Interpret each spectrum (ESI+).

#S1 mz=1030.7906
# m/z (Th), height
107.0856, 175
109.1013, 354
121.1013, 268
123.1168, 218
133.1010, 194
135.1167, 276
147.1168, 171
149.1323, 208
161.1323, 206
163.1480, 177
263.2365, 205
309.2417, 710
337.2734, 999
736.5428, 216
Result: Fragments with one fitting formula: 163.1480 C12H19+, 161.1323 C12H17+, 149.1323 C11H17+, 147.1168 C11H15+, 135.1167 C10H15+, 133.1010 C10H13+, 123.1168 C9H15+, 109.1013 C8H13+, 107.0856 C8H11+. No confident formula. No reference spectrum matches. tR 10.1 min.

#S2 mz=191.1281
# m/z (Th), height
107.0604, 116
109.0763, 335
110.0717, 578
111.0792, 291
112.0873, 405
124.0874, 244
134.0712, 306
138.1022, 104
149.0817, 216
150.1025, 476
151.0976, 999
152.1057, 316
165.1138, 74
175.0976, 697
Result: Fragments with one fitting formula: 151.0976 C7H11N4+, 150.1025 C8H12N3+, 138.1022 C7H12N3+, 134.0712 C7H8N3+, 109.0763 C6H9N2+, 107.0604 C6H7N2+. No confident formula. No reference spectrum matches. tR 8.9 min.

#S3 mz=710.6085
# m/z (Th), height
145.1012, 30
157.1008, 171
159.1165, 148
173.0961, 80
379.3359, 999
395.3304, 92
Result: Fragments with one fitting formula: 159.1165 C12H15+, 157.1008 C12H13+. No confident formula. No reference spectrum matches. tR 10.4 min.

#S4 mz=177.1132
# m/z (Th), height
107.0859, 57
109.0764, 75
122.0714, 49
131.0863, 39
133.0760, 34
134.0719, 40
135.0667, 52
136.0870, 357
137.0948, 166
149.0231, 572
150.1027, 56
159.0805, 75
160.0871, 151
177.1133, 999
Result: Fragments with one fitting formula: 160.0871 C9H10N3+, 150.1027 C8H12N3+, 136.0870 C7H10N3+, 135.0667 C6H7N4+, 133.0760 C8H9N2+, 122.0714 C6H8N3+, 109.0764 C6H9N2+, 107.0859 C8H11+. No confident formula. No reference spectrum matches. tR 10.9 min.

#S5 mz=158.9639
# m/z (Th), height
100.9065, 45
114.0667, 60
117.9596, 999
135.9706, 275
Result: Reads as inorganic or metal-containing ion. (p = 0.65). tR 10.3 min.

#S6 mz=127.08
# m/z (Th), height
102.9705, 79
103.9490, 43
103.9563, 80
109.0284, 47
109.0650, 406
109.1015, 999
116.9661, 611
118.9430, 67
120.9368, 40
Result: No confident formula. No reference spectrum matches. tR 11.9 min.

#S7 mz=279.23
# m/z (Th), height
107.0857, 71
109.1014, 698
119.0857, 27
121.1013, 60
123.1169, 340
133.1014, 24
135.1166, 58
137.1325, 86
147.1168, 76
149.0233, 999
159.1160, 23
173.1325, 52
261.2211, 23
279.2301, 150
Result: Fragments with one fitting formula: 147.1168 C11H15+, 137.1325 C10H17+, 135.1166 C10H15+, 123.1169 C9H15+. No confident formula. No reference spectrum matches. tR 9.2 min.

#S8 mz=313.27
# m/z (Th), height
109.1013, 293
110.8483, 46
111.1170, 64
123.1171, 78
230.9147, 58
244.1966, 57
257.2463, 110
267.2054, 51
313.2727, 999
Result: Fragments with one fitting formula: 111.1170 C8H15+, 109.1013 C8H13+. No confident formula. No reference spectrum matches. tR 8.6 min.

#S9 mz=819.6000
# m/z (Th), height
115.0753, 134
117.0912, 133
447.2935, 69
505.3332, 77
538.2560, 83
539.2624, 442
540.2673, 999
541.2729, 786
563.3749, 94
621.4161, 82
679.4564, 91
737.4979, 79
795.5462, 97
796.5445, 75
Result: Fragments with one fitting formula: 117.0912 C6H13O2+, 115.0753 C6H11O2+. No confident formula. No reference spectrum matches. tR 10.3 min.

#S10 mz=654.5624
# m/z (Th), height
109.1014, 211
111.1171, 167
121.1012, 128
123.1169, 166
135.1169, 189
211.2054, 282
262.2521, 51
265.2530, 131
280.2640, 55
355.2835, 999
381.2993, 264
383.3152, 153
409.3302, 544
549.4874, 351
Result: Fragments with one fitting formula: 135.1169 C10H15+, 123.1169 C9H15+, 111.1171 C8H15+, 109.1014 C8H13+. No confident formula. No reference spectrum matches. tR 9.6 min.

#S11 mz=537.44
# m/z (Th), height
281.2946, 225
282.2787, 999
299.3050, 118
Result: No confident formula. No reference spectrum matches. tR 9.5 min.

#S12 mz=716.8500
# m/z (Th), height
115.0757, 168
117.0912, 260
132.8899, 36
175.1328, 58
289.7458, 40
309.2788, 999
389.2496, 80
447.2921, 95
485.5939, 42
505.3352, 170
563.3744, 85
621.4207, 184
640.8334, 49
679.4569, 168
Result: Fragments with one fitting formula: 117.0912 C6H13O2+, 115.0757 C6H11O2+. No confident formula. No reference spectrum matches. tR 9.2 min.

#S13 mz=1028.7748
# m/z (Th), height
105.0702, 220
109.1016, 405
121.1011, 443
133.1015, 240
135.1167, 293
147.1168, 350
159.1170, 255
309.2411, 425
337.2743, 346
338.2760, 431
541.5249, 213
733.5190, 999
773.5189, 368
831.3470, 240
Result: Fragments with one fitting formula: 159.1170 C12H15+, 147.1168 C11H15+, 135.1167 C10H15+, 133.1015 C10H13+, 109.1016 C8H13+, 105.0702 C8H9+. No confident formula. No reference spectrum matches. tR 9.7 min.

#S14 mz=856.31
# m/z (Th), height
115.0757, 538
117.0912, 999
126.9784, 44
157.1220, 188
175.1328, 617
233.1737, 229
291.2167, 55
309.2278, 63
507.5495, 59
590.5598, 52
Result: Fragments with one fitting formula: 157.1220 C9H17O2+, 117.0912 C6H13O2+, 115.0757 C6H11O2+. No confident formula. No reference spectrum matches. tR 11.0 min.

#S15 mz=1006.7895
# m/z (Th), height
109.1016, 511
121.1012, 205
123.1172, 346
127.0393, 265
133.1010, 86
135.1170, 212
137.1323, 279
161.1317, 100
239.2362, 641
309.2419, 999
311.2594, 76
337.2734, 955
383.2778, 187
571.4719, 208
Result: Fragments with one fitting formula: 137.1323 C10H17+, 135.1170 C10H15+, 133.1010 C10H13+, 127.0393 C6H7O3+, 123.1172 C9H15+, 109.1016 C8H13+. No confident formula. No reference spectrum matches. tR 10.9 min.

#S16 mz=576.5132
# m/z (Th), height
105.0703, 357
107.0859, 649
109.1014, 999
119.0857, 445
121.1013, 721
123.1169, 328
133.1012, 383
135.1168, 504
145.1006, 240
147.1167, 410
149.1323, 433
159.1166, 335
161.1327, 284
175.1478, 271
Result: Fragments with one fitting formula: 161.1327 C12H17+, 159.1166 C12H15+, 149.1323 C11H17+, 147.1167 C11H15+, 145.1006 C11H13+, 135.1168 C10H15+, 133.1012 C10H13+, 123.1169 C9H15+, 119.0857 C9H11+, 109.1014 C8H13+, 107.0859 C8H11+, 105.0703 C8H9+. No confident formula. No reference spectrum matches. tR 9.0 min.

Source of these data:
Organisms in the study include: Homo sapiens, Felis catus
Instrument: qExactive
Extract: 70% methanol swab extract
Method: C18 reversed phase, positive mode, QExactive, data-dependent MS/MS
Study: Fermentation Festival Samples GNPS
MassIVE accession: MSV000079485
